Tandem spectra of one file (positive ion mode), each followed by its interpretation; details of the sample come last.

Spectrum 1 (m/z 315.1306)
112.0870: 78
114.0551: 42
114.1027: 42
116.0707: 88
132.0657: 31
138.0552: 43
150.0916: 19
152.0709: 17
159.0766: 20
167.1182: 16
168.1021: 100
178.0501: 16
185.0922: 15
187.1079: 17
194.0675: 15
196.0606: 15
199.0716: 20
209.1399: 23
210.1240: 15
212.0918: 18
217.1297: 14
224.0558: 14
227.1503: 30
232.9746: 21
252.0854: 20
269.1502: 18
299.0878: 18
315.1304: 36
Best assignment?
Tentative composition C12H19N4O6+. Retention 0.6 min.
Peaks:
- 112.0870: C5H10N3+
- 114.0551: C5H8NO2+
- 114.1027: C5H12N3+
- 116.0707: C5H10NO2+ (loss of C7H9N3O4)
- 132.0657: C5H10NO3+ (loss of C7H9N3O3)
- 138.0552: C7H8NO2+ (loss of C5H11N3O4)
- 150.0916: C9H12NO+ (loss of C3H7N3O5)
- 152.0709: C8H10NO2+ (loss of C4H9N3O4)
- 159.0766: C6H11N2O3+ (loss of C6H8N2O3)
- 167.1182: C9H15N2O+ (loss of C3H4N2O5)
- 168.1021: C9H14NO2+ (loss of C3H5N3O4)
- 178.0501: C9H8NO3+ (loss of C3H11N3O3)
- 185.0922: C8H13N2O3+ (loss of C4H6N2O3)
- 187.1079: C8H15N2O3+ (loss of C4H4N2O3)
- 196.0606: C9H10NO4+ (loss of C3H9N3O2)
- 199.0716: C8H11N2O4+ (loss of C4H8N2O2)
- 209.1399: C10H17N4O+ (loss of C2H2O5)
- 210.1240: C10H16N3O2+ (loss of C2H3NO4)
- 212.0918: C10H14NO4+ (loss of C2H5N3O2)
- 217.1297: C8H17N4O3+ (loss of C4H2O3)
- 224.0558: C10H10NO5+ (loss of C2H9N3O)
- 227.1503: C10H19N4O2+ (loss of C2O4)
- 252.0854: C10H12N4O4+•
- 315.1304: C12H19N4O6+ precursor

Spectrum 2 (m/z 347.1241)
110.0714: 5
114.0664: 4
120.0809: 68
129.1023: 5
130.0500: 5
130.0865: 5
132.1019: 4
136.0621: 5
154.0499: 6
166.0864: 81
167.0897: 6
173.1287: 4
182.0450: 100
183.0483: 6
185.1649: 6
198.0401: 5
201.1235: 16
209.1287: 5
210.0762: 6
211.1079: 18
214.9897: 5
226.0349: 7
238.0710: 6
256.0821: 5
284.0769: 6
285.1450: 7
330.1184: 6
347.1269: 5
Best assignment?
Tentative composition C17H19N2O6+. Another ion of the same compound would help confirm this. Retention 0.6 min.
Peaks:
- 129.1023: C6H13N2O+
- 130.0500: C5H8NO3+
- 130.0865: C6H12NO2+
- 154.0499: C7H8NO3+ (loss of C10H11NO3)
- 166.0864: C9H12NO2+ (loss of C8H7NO4)
- 182.0450: C8H8NO4+ (loss of C9H11NO2)
- 198.0401: C8H8NO5+ (loss of C9H11NO)
- 210.0762: C10H12NO4+ (loss of C7H7NO2)
- 211.1079: C10H15N2O3+ (loss of C7H4O3)
- 226.0349: C9H8NO6+ (loss of C8H11N)
- 238.0710: C11H12NO5+ (loss of C6H7NO)
- 256.0821: C11H14NO6+ (loss of C6H5N)
- 347.1269: C17H19N2O6+ precursor

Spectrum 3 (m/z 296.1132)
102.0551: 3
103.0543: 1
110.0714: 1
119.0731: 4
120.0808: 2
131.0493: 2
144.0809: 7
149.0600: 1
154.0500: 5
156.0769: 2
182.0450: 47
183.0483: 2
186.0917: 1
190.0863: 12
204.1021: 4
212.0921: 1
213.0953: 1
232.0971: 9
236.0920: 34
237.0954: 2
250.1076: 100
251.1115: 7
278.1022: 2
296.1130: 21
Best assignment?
Tentatively 2-[[(1R)-1-carboxy-2-phenylethyl]amino]pentanedioic acid, O=C(O)CCC(NC(Cc1ccccc1)C(=O)O)C(=O)O (C14H17NO6, [M+H]+). Class: Carboxylic acids and derivatives. Retention 0.6 min.
Peaks:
- 144.0809: C10H10N+ (loss of C4H8O6)
- 154.0500: C7H8NO3+ (loss of C7H10O3)
- 182.0450: C8H8NO4+ (loss of C6H10O2)
- 190.0863: C11H12NO2+ (loss of C3H6O4)
- 232.0971: C13H14NO3+ (loss of CH2O2 + H2O)
- 236.0920: C12H14NO4+ (loss of C2H4O2)
- 250.1076: C13H16NO4+ (loss of CH2O2)
- 296.1130: C14H18NO6+ precursor
Candidates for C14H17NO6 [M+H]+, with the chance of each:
- 2-[[(1R)-1-carboxy-2-phenylethyl]amino]pentanedioic acid, O=C(O)CCC(NC(Cc1ccccc1)C(=O)O)C(=O)O: 0.56
- 2-[(1-carboxy-3-phenylpropyl)amino]butanedioic acid, O=C(O)CC(NC(CCc1ccccc1)C(=O)O)C(=O)O: 0.04
- other: 0.40

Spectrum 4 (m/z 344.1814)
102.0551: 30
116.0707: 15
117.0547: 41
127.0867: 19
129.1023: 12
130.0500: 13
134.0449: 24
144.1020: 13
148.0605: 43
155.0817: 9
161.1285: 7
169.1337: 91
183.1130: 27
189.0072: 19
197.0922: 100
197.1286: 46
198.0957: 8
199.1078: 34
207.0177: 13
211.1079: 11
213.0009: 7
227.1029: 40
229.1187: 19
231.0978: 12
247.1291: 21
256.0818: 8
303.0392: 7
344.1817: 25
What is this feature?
C15H26N3O6+; most likely C15H25N3O6 as [M+H]+. No structure assigned. This scan alone may not settle the call. Retention 0.6 min.
Peaks:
- 102.0551: C4H8NO2+
- 116.0707: C5H10NO2+
- 117.0547: C5H9O3+
- 127.0867: C6H11N2O+
- 129.1023: C6H13N2O+
- 130.0500: C5H8NO3+
- 134.0449: C4H8NO4+
- 144.1020: C7H14NO2+
- 148.0605: C5H10NO4+ (loss of C10H16N2O2)
- 155.0817: C7H11N2O2+ (loss of C8H15NO4)
- 161.1285: C7H17N2O2+ (loss of C8H9NO4)
- 169.1337: C9H17N2O+ (loss of C6H9NO5)
- 183.1130: C9H15N2O2+ (loss of C6H11NO4)
- 197.0922: C9H13N2O3+ (loss of C6H13NO3)
- 197.1286: C10H17N2O2+ (loss of C5H9NO4)
- 199.1078: C9H15N2O3+ (loss of C6H11NO3)
- 211.1079: C10H15N2O3+ (loss of C5H11NO3)
- 227.1029: C10H15N2O4+ (loss of C5H11NO2)
- 229.1187: C10H17N2O4+ (loss of C5H9NO2)
- 231.0978: C9H15N2O5+ (loss of C6H11NO)
- 247.1291: C10H19N2O5+ (loss of C5H7NO)
- 256.0818: C11H14NO6+ (loss of C4H12N2)
- 344.1817: C15H26N3O6+ precursor

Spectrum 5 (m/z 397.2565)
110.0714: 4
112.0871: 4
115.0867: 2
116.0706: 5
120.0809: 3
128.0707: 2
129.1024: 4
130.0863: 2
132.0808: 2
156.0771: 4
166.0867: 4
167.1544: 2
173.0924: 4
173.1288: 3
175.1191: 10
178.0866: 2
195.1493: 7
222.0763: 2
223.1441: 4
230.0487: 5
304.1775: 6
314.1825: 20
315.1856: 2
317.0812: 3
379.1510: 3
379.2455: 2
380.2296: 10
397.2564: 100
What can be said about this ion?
Tentative composition C18H33N6O4+. Retention 0.6 min.
Peaks:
- 110.0714: C5H8N3+
- 112.0871: C5H10N3+
- 115.0867: C5H11N2O+
- 116.0706: C5H10NO2+
- 128.0707: C6H10NO2+
- 129.1024: C6H13N2O+
- 130.0863: C6H12NO2+
- 132.0808: C9H10N+
- 156.0771: C6H10N3O2+
- 166.0867: C9H12NO2+
- 167.1544: C10H19N2+
- 173.0924: C7H13N2O3+
- 173.1288: C8H17N2O2+
- 175.1191: C6H15N4O2+
- 178.0866: C10H12NO2+
- 195.1493: C11H19N2O+
- 222.0763: C11H12NO4+ (loss of C7H21N5)
- 223.1441: C12H19N2O2+ (loss of C6H14N4O2)
- 304.1775: C15H22N5O2+ (loss of C3H11NO2)
- 314.1825: C13H24N5O4+ (loss of C5H9N)
- 379.2455: C18H31N6O3+ (loss of H2O)
- 380.2296: C18H30N5O4+ (loss of NH3)
- 397.2564: C18H33N6O4+ precursor

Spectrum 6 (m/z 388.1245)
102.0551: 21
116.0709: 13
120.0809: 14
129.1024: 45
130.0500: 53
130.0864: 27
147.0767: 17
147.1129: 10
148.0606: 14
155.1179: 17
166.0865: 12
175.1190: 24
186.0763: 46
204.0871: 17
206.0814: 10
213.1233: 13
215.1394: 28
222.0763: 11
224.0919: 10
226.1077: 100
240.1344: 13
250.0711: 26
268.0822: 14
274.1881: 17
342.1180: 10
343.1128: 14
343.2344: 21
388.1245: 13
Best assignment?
Tentative composition C16H22NO10+. Another ion of the same compound would help confirm this. Retention 0.6 min.
Peaks:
- 102.0551: C4H8NO2+
- 116.0709: C5H10NO2+
- 130.0500: C5H8NO3+
- 130.0864: C6H12NO2+
- 148.0606: C5H10NO4+
- 166.0865: C9H12NO2+
- 186.0763: C8H12NO4+
- 204.0871: C8H14NO5+ (loss of C8H8O5)
- 206.0814: C11H12NO3+ (loss of C5H10O7)
- 222.0763: C11H12NO4+ (loss of C5H10O6)
- 224.0919: C11H14NO4+ (loss of C5H8O6)
- 226.1077: C11H16NO4+ (loss of C5H6O6)
- 250.0711: C12H12NO5+ (loss of C4H10O5)
- 268.0822: C12H14NO6+ (loss of C4H8O4)
- 342.1180: C15H20NO8+ (loss of CH2O2)
- 388.1245: C16H22NO10+ precursor

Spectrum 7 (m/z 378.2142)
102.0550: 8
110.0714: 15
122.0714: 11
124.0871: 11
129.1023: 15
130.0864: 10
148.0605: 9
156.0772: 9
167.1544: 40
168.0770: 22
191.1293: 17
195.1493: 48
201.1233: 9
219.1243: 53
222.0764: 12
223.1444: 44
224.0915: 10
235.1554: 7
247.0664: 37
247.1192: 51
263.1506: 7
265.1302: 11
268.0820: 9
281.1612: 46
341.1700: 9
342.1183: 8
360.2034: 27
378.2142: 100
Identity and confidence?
Tentative composition C18H28N5O4+. Retention 0.6 min.
Peaks:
- 102.0550: C4H8NO2+
- 110.0714: C5H8N3+
- 122.0714: C6H8N3+
- 124.0871: C6H10N3+
- 129.1023: C6H13N2O+
- 130.0864: C6H12NO2+
- 148.0605: C5H10NO4+
- 156.0772: C6H10N3O2+
- 167.1544: C10H19N2+
- 168.0770: C7H10N3O2+
- 191.1293: C10H15N4+ (loss of C8H13NO4)
- 195.1493: C11H19N2O+ (loss of C7H9N3O3)
- 201.1233: C9H17N2O3+ (loss of C9H11N3O)
- 219.1243: C11H15N4O+ (loss of C7H13NO3)
- 222.0764: C11H12NO4+ (loss of C7H16N4)
- 223.1444: C12H19N2O2+ (loss of C6H9N3O2)
- 224.0915: C11H14NO4+ (loss of C7H14N4)
- 235.1554: C12H19N4O+ (loss of C6H9NO3)
- 247.1192: C12H15N4O2+ (loss of C6H13NO2)
- 263.1506: C13H19N4O2+ (loss of C5H9NO2)
- 265.1302: C12H17N4O3+ (loss of C6H11NO)
- 281.1612: C13H21N4O3+ (loss of C5H7NO)
- 360.2034: C18H26N5O3+ (loss of H2O)
- 378.2142: C18H28N5O4+ precursor

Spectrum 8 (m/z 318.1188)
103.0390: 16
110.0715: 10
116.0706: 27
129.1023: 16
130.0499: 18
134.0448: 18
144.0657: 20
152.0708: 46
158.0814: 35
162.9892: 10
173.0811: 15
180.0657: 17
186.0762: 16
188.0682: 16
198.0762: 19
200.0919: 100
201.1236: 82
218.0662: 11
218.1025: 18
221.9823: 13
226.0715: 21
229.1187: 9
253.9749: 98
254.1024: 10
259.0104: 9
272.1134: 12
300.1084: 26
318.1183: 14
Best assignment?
C13H20NO8+; most likely C13H19NO8 as [M+H]+. No structure assigned. Retention 0.7 min.
Peaks:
- 103.0390: C4H7O3+
- 116.0706: C5H10NO2+
- 130.0499: C5H8NO3+ (loss of C8H12O5)
- 134.0448: C4H8NO4+ (loss of C9H12O4)
- 144.0657: C6H10NO3+ (loss of C7H10O5)
- 152.0708: C8H10NO2+ (loss of C5H10O6)
- 158.0814: C7H12NO3+ (loss of C6H8O5)
- 173.0811: C8H13O4+ (loss of C5H7NO4)
- 180.0657: C9H10NO3+ (loss of C4H10O5)
- 186.0762: C8H12NO4+ (loss of C5H8O4)
- 198.0762: C9H12NO4+ (loss of C4H8O4)
- 200.0919: C9H14NO4+ (loss of C4H6O4)
- 218.0662: C8H12NO6+ (loss of C5H8O2)
- 218.1025: C9H16NO5+ (loss of C4H4O3)
- 226.0715: C10H12NO5+ (loss of C3H8O3)
- 254.1024: C12H16NO5+ (loss of CH2O2 + H2O)
- 272.1134: C12H18NO6+ (loss of CH2O2)
- 300.1084: C13H18NO7+ (loss of H2O)
- 318.1183: C13H20NO8+ precursor

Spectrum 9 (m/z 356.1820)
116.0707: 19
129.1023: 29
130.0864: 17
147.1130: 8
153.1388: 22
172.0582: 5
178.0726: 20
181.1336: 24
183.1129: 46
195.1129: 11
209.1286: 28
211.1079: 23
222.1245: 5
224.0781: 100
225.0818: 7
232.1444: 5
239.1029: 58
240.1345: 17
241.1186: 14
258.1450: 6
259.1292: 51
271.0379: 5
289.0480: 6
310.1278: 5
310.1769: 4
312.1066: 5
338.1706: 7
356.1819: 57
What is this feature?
C16H26N3O6+; most likely C16H25N3O6 as [M+H]+. No structure assigned. Retention 0.7 min.
Peaks:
- 116.0707: C5H10NO2+
- 129.1023: C6H13N2O+
- 130.0864: C6H12NO2+
- 147.1130: C6H15N2O2+
- 153.1388: C9H17N2+
- 181.1336: C10H17N2O+ (loss of C6H9NO5)
- 183.1129: C9H15N2O2+ (loss of C7H11NO4)
- 195.1129: C10H15N2O2+ (loss of C6H11NO4)
- 209.1286: C11H17N2O2+ (loss of C5H9NO4)
- 211.1079: C10H15N2O3+ (loss of C6H11NO3)
- 222.1245: C11H16N3O2+ (loss of C5H10O4)
- 232.1444: C13H18N3O+ (loss of C3H8O5)
- 239.1029: C11H15N2O4+ (loss of C5H11NO2)
- 240.1345: C11H18N3O3+ (loss of C5H8O3)
- 241.1186: C11H17N2O4+ (loss of C5H9NO2)
- 258.1450: C11H20N3O4+ (loss of C5H6O2)
- 259.1292: C11H19N2O5+ (loss of C5H7NO)
- 310.1278: C15H20NO6+ (loss of CH6N2)
- 310.1769: C15H24N3O4+ (loss of CH2O2)
- 338.1706: C16H24N3O5+ (loss of H2O)
- 356.1819: C16H26N3O6+ precursor

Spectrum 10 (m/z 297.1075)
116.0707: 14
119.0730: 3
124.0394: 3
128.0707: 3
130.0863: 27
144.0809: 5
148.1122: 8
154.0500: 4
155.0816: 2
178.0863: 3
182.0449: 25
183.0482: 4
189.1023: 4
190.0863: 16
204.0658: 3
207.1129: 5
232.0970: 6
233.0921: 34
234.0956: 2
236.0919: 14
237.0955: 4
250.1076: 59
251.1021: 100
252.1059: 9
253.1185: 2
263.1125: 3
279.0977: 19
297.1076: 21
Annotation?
C13H17N2O6+; most likely C13H16N2O6 as [M+H]+. No structure assigned. Class: Carboxylic acids and derivatives. Retention 0.7 min.
Peaks:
- 116.0707: C5H10NO2+ (loss of C8H7NO4)
- 130.0863: C6H12NO2+ (loss of C7H5NO4)
- 144.0809: C10H10N+ (loss of C3H7NO6)
- 148.1122: C10H14N+ (loss of C3H3NO6)
- 182.0449: C8H8NO4+ (loss of C5H9NO2)
- 190.0863: C11H12NO2+ (loss of C2H5NO4)
- 207.1129: C11H15N2O2+ (loss of C2H2O4)
- 233.0921: C12H13N2O3+ (loss of CH2O2 + H2O)
- 236.0919: C12H14NO4+ (loss of CH3NO2)
- 251.1021: C12H15N2O4+ (loss of CH2O2)
- 279.0977: C13H15N2O5+ (loss of H2O)
- 297.1076: C13H17N2O6+ precursor

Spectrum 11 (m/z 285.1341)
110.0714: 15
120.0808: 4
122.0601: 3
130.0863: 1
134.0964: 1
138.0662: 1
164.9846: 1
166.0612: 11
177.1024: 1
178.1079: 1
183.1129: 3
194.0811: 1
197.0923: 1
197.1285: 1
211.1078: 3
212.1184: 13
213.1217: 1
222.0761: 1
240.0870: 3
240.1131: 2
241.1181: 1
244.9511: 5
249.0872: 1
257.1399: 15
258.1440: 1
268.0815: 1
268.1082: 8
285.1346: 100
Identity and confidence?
[M+H]+ of C15H16N4O2; a weak lead is CYCLO(-HIS-PHE), O=C1NC(Cc2cnc[nH]2)C(=O)NC1Cc1ccccc1 or something close to it. Class: Carboxylic acids and derivatives. Retention 0.8 min.
Peaks:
- 110.0714: C5H8N3+ (loss of C10H9NO2)
- 122.0601: C7H8NO+ (loss of C8H9N3O)
- 130.0863: C6H12NO2+ (loss of C9H5N3)
- 134.0964: C9H12N+ (loss of C6H5N3O2)
- 138.0662: C6H8N3O+ (loss of C9H9NO)
- 166.0612: C7H8N3O2+ (loss of C8H9N)
- 177.1024: C10H13N2O+ (loss of C5H4N2O)
- 212.1184: C13H14N3+ (loss of C2H3NO2)
- 240.1131: C14H14N3O+ (loss of CH3NO)
- 257.1399: C14H17N4O+ (loss of CO)
- 268.1082: C15H14N3O2+ (loss of NH3)
- 285.1346: C15H17N4O2+ precursor
Candidates, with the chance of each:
- CYCLO(-HIS-PHE), O=C1NC(Cc2cnc[nH]2)C(=O)NC1Cc1ccccc1 as [M+H]+: 0.63
- Phe-his, NC(Cc1ccccc1)C(=O)NC(Cc1cnc[nH]1)C(=O)O as [M+H-H2O]+: 0.07
- other: 0.30

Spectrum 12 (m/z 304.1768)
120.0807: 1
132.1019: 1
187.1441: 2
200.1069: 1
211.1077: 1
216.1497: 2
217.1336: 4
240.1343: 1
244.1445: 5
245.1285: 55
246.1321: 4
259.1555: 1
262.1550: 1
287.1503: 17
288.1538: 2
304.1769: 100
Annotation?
[M+H]+ of C15H21N5O2; probably N=C(N)NCCCC1NC(=O)C(Cc2ccccc2)NC1=O or a near isomer. Class: Carboxylic acids and derivatives. Retention 0.9 min.
Peaks:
- 217.1336: C13H17N2O+ (loss of C2H5N3O)
- 244.1445: C14H18N3O+ (loss of CH4N2O)
- 245.1285: C14H17N2O2+ (loss of CH5N3)
- 287.1503: C15H19N4O2+ (loss of NH3)
- 304.1769: C15H22N5O2+ precursor
Candidates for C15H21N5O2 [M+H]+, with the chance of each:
- N=C(N)NCCCC1NC(=O)C(Cc2ccccc2)NC1=O: 0.74
- other: 0.26

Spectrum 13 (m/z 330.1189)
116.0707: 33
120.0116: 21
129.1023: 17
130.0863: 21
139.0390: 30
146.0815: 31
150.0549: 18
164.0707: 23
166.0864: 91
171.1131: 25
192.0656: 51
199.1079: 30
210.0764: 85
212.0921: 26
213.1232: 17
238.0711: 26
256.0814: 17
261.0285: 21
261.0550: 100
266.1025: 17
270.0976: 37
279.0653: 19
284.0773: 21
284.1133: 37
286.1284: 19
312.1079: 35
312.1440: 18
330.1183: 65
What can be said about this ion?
Composition C14H20NO8+; not identified further. Retention 1.0 min.
Peaks:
- 116.0707: C5H10NO2+
- 130.0863: C6H12NO2+
- 139.0390: C7H7O3+ (loss of C7H13NO5)
- 146.0815: C6H12NO3+ (loss of C8H8O5)
- 150.0549: C8H8NO2+ (loss of C6H12O6)
- 164.0707: C9H10NO2+ (loss of C5H10O6)
- 166.0864: C9H12NO2+ (loss of C5H8O6)
- 192.0656: C10H10NO3+ (loss of C4H10O5)
- 210.0764: C10H12NO4+ (loss of C4H8O4)
- 212.0921: C10H14NO4+ (loss of C4H6O4)
- 238.0711: C11H12NO5+ (loss of C3H8O3)
- 256.0814: C11H14NO6+ (loss of C3H6O2)
- 266.1025: C13H16NO5+ (loss of CH2O2 + H2O)
- 270.0976: C12H16NO6+ (loss of C2H4O2)
- 284.0773: C12H14NO7+ (loss of C2H6O)
- 284.1133: C13H18NO6+ (loss of CH2O2)
- 286.1284: C13H20NO6+ (loss of CO2)
- 312.1079: C14H18NO7+ (loss of H2O)
- 330.1183: C14H20NO8+ precursor

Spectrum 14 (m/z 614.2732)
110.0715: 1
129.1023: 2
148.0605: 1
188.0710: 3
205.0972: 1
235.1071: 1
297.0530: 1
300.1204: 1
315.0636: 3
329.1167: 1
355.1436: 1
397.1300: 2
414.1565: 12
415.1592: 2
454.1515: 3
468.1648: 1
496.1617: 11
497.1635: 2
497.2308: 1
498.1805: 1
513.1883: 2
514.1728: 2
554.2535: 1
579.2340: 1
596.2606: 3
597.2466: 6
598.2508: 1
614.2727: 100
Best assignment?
Neutral losses: NH3 to 597.2466. Low-mass fragments fit 148.0605 C5H10NO4+, 129.1023 C6H13N2O+, 110.0715 C5H8N3+. Tentative formulas, best first: C31H40N3O10+, score 0.11. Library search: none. Retention 1.0 min.

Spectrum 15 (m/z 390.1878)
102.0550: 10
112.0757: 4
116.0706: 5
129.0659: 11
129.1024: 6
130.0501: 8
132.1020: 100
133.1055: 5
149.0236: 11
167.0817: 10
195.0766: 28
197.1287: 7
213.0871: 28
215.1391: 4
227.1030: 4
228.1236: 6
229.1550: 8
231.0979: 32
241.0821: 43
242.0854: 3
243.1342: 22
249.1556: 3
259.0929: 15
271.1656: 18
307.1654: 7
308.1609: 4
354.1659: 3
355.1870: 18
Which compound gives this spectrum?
[M+H]+ of C16H27N3O8; a weak lead is Glu-Ile-Glu, CCC(C)C(NC(=O)C(N)CCC(=O)O)C(=O)NC(CCC(=O)O)C(=O)O or something close to it. Retention 1.2 min.
Peaks:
- 102.0550: C4H8NO2+
- 112.0757: C6H10NO+
- 116.0706: C5H10NO2+
- 129.0659: C5H9N2O2+
- 129.1024: C6H13N2O+
- 130.0501: C5H8NO3+
- 132.1020: C6H14NO2+
- 149.0236: C8H5O3+
- 167.0817: C8H11N2O2+
- 195.0766: C9H11N2O3+ (loss of C7H17NO5)
- 197.1287: C10H17N2O2+ (loss of C6H11NO6)
- 213.0871: C9H13N2O4+ (loss of C7H15NO4)
- 228.1236: C11H18NO4+ (loss of C5H10N2O4)
- 229.1550: C11H21N2O3+ (loss of C5H7NO5)
- 231.0979: C9H15N2O5+ (loss of C7H13NO3)
- 241.0821: C10H13N2O5+ (loss of C6H15NO3)
- 243.1342: C11H19N2O4+ (loss of C5H9NO4)
- 259.0929: C10H15N2O6+ (loss of C6H13NO2)
- 271.1656: C13H23N2O4+ (loss of C3H5NO4)

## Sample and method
Organism or sample type: Streptomyces sp. BK329
Acquired on: Q Exactive
Sample metadata: material: culture supernatant; method: C18 reverse phase, positive mode, Q Exactive; extract: methanol-water (1:1); strain: Streptomyces sp. BK329; medium: R2A
Dataset: Populus trees 153 microbial isolates
